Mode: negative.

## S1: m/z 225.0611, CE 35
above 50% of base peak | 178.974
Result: Best ion formula, uncertain: C7H13O8-. This scan alone may not settle the call. Much of the strong signal is not assigned to this ion. Observed at 1537 s.

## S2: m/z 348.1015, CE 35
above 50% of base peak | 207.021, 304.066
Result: Best ion formula, uncertain: C16H18N3O4S-. This scan alone may not settle the call. Much of the strong signal is not assigned to this ion. Observed at 1538 s.

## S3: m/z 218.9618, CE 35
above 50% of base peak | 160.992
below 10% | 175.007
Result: Best ion formula, uncertain: C8H5Cl2O3-. This scan alone may not settle the call. Much of the strong signal is not assigned to this ion. Observed at 1538 s.

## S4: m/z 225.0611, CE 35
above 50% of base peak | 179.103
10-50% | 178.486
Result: Best ion formula, uncertain: C7H13O8-. This scan alone may not settle the call. Much of the strong signal is not assigned to this ion. Observed at 1539 s.

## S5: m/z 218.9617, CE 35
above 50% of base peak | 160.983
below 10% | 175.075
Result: Best ion formula, uncertain: C8H5Cl2O3-. This scan alone may not settle the call. Much of the strong signal is not assigned to this ion. Observed at 1539 s.

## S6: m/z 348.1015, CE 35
above 50% of base peak | 207.028, 304.128 [C15H18N3O4- loss of CS]
Result: [M-H]- of C16H19N3O4S; a weak lead is Ampicillin, CC1(C)SC2C(NC(=O)C(N)c3ccccc3)C(=O)N2C1C(=O)O or something close to it. This scan alone may not settle the call. (p = 0.68). Observed at 1540 s.
Chance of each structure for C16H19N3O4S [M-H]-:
  Ampicillin, CC1(C)SC2C(NC(=O)C(N)c3ccccc3)C(=O)N2C1C(=O)O 0.68
  Penicillin T, CC1(C)SC2C(NC(=O)Cc3ccc(N)cc3)C(=O)N2C1C(=O)O 0.03
  none of these 0.29

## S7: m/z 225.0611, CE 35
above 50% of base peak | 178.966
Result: Best ion formula, uncertain: C7H13O8-. This scan alone may not settle the call. Much of the strong signal is not assigned to this ion. Observed at 1541 s.

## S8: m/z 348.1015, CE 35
above 50% of base peak | 207.055 [C13H7N2O- loss of C3H11NO3S], 304.056
below 10% | 270.053
Result: [M-H]- of C16H19N3O4S; a weak lead is Ampicillin, CC1(C)SC2C(NC(=O)C(N)c3ccccc3)C(=O)N2C1C(=O)O or something close to it. This scan alone may not settle the call. (p = 0.68). Observed at 1541 s.
Chance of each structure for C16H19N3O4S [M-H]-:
  Ampicillin, CC1(C)SC2C(NC(=O)C(N)c3ccccc3)C(=O)N2C1C(=O)O 0.68
  Penicillin T, CC1(C)SC2C(NC(=O)Cc3ccc(N)cc3)C(=O)N2C1C(=O)O 0.03
  none of these 0.29

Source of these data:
Listed for the study as a whole: Jatropha curcas, blank sample
Mass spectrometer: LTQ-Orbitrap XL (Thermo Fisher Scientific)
Run details: organism: Jatropha curcas; tissue: fruit; dev stage: stage 3; isolate: KDRI2022_SE15_JC0003
Title: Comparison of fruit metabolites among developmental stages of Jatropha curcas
